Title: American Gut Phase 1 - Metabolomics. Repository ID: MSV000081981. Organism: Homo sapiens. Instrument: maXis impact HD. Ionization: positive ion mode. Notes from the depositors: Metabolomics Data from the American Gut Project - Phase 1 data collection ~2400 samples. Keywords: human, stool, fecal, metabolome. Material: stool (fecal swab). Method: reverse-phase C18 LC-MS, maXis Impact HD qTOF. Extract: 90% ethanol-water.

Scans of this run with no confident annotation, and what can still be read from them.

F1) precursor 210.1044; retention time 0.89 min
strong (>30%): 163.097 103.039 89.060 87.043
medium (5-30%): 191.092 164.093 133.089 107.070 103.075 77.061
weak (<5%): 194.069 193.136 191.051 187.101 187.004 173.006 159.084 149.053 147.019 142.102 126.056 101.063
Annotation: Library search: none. Formula: undetermined.

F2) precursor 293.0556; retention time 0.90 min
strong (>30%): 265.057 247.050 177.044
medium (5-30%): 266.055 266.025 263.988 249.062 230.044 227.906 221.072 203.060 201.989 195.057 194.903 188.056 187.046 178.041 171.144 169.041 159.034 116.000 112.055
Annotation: Best ion formula, uncertain: C16H9N2O4+.

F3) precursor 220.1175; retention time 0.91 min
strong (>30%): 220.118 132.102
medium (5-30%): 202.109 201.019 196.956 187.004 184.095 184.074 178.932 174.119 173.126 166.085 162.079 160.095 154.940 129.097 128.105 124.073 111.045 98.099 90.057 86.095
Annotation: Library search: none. Formula: undetermined. Losses from the precursor: 3 H2O to 166.085.

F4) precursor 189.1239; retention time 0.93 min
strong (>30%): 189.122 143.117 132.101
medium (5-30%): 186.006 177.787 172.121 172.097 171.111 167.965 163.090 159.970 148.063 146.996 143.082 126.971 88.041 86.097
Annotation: Ion formula C8H17N2O3+; adduct and structure open. A better scan would help confirm this.

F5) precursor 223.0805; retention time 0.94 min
strong (>30%): 177.074 103.039 [C4H7O3+]
medium (5-30%): 219.003 214.015 213.008 205.187 205.064 204.108 185.033 180.985 155.969 154.983 150.134 141.957 134.943 123.119 123.046 121.053 118.084 91.055 [C7H7+] 87.044 [C4H7O2+] 84.082
Annotation: Best ion formula, uncertain: C8H15O7+. (p = 0.58)

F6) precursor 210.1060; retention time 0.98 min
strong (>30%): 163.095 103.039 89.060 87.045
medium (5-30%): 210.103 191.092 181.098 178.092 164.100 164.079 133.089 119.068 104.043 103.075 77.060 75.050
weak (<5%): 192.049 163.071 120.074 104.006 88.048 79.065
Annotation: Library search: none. Formula: undetermined.

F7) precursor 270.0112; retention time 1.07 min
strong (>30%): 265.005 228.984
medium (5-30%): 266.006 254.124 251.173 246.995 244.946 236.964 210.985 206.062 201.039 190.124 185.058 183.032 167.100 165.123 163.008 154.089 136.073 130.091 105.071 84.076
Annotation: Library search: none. Formula: undetermined.

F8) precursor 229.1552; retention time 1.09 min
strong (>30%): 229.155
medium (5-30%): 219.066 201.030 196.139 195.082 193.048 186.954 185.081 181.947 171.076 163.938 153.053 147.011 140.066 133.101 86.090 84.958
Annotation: Best ion formula, uncertain: C11H21N2O3+. A better scan would help confirm this.

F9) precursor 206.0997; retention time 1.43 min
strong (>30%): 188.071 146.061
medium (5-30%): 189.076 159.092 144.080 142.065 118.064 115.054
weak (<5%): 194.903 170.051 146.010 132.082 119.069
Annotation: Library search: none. Formula: undetermined. Low-mass fragments fit 115.054 C9H7+.

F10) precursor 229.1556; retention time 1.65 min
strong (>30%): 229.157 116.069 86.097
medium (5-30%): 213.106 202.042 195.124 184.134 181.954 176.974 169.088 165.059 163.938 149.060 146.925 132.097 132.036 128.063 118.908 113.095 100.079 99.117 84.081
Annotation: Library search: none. Formula: undetermined. Losses from the precursor: CH3NO to 184.134. Low-mass fragments fit 99.117 C7H15+, 86.097 C5H12N+, 84.081 C5H10N+. Often a marker: 86.097 (leucine or isoleucine immonium), 84.081 (lysine or pipecolate immonium); isomers are possible.

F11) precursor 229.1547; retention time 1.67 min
strong (>30%): 229.155 [C11H21N2O3+ precursor] 116.071 [C5H10NO2+] 86.097 [C5H12N+]
medium (5-30%): 211.102 184.115 181.946 181.925 163.938 149.063 114.972 110.070 84.082
Annotation: Likely formula C11H20N2O3 ([M+H]+, ion C11H21N2O3+). A better scan would help confirm this. (p = 0.92)

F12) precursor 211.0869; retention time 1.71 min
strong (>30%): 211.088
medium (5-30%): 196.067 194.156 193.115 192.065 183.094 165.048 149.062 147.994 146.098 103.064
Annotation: Ion formula C13H11N2O+; adduct and structure open. A better scan would help confirm this.

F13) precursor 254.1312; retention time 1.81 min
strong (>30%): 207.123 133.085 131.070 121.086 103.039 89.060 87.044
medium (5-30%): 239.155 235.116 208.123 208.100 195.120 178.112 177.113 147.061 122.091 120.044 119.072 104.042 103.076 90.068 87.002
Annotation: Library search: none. Formula: undetermined.

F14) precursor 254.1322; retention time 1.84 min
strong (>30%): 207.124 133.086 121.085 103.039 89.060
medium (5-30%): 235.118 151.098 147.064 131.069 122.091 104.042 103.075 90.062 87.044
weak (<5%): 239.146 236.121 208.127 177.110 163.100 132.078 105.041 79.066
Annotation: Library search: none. Formula: undetermined.

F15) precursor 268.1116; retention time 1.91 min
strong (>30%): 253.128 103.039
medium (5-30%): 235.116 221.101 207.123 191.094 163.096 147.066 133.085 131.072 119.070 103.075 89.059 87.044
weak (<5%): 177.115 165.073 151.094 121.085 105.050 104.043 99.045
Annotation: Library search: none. Formula: undetermined. Low-mass fragments fit 89.059 C4H9O2+, 87.044 C4H7O2+. Often a marker: 89.059 (polyethylene glycol unit); isomers are possible.

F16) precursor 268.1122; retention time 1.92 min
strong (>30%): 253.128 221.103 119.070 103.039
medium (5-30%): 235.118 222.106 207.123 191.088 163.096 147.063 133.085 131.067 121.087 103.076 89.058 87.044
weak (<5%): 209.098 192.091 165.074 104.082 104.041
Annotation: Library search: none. Formula: undetermined. Low-mass fragments fit 87.044 C4H7O2+.

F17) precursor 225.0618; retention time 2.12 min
strong (>30%): 177.058 [C7H13O3S+] 161.062 [C7H13O2S+] 143.051 113.060 [C6H9O2+]
medium (5-30%): 225.064 [C8H17O3S2+ precursor] 219.012 211.957 210.006 209.032 207.136 207.050 [C8H15O2S2+] 201.863 197.229 197.014 180.122 180.069 170.158 150.095 145.079 115.056 111.044 [C6H7O2+] 76.038
Annotation: Best ion formula, uncertain: C8H17O3S2+. (p = 0.62).
Chance of each structure for C8H16O3S2 [M+H]+: 6-methylsulfanyl-3-methylsulfinylhexanoic acid, CSCCCC(CC(=O)O)S(C)=O: 0.14; 4-methylsulfanyl-6-methylsulfinylhexanoic acid, CSC(CCC(=O)O)CCS(C)=O: 0.08; 3-methylsulfanyl-6-methylsulfinylhexanoic acid, CSC(CCCS(C)=O)CC(=O)O: 0.05; other: 0.73

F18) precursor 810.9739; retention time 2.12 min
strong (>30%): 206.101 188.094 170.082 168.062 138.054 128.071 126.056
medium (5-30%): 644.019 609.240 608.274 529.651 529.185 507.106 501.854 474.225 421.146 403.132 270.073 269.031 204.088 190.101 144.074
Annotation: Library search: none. Formula: undetermined. Low-mass fragments fit 128.071 C6H10NO2+, 126.056 C6H8NO2+.

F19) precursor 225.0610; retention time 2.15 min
strong (>30%): 225.061 [C8H17O3S2+ precursor] 207.052 [C8H15O2S2+] 177.059 [C7H13O3S+] 161.062 [C7H13O2S+] 143.052 [C7H11OS+] 115.059 113.060 [C6H9O2+]
medium (5-30%): 214.151 206.944 202.125 199.078 189.110 188.997 183.077 181.098 159.078 126.055 125.061 [C7H9O2+] 95.048 94.999 [C2H7S2+] 91.058 [C4H11S+] 85.029 [C4H5O2+]
Annotation: Likely formula C8H16O3S2 ([M+H]+, ion C8H17O3S2+). (p = 0.74).
Chance of each structure for C8H16O3S2 [M+H]+: 6-methylsulfanyl-3-methylsulfinylhexanoic acid, CSCCCC(CC(=O)O)S(C)=O: 0.18; 4-methylsulfanyl-6-methylsulfinylhexanoic acid, CSC(CCC(=O)O)CCS(C)=O: 0.15; 3-methylsulfanyl-6-methylsulfinylhexanoic acid, CSC(CCCS(C)=O)CC(=O)O: 0.05; other: 0.62

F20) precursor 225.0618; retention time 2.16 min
strong (>30%): 225.061 [C8H17O3S2+ precursor] 207.052 177.060 161.064 [C7H13O2S+] 143.054 113.059 [C6H9O2+]
medium (5-30%): 211.068 208.100 207.134 198.085 193.104 186.005 180.066 176.045 161.133 160.990 142.991 141.065 120.080 117.977 117.067 115.054
Annotation: Best ion formula, uncertain: C8H17O3S2+. A better scan would help confirm this. (p = 0.75).
Chance of each structure for C8H16O3S2 [M+H]+: 6-methylsulfanyl-3-methylsulfinylhexanoic acid, CSCCCC(CC(=O)O)S(C)=O: 0.11; 4-methylsulfanyl-6-methylsulfinylhexanoic acid, CSC(CCC(=O)O)CCS(C)=O: 0.10; 3-methylsulfanyl-6-methylsulfinylhexanoic acid, CSC(CCCS(C)=O)CC(=O)O: 0.03; other: 0.76

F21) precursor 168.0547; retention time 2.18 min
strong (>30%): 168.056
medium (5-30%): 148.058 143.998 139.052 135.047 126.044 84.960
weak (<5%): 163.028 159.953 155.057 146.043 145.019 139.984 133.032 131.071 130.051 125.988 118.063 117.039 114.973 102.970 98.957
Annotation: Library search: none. Formula: undetermined. Losses from the precursor: C2H2O to 126.044.

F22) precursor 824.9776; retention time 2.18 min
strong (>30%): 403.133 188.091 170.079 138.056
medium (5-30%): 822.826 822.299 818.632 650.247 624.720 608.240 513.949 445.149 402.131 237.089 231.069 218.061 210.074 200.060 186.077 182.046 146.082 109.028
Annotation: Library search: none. Formula: undetermined. Low-mass fragments fit 146.082 C6H12NO3+, 138.056 C7H8NO2+.
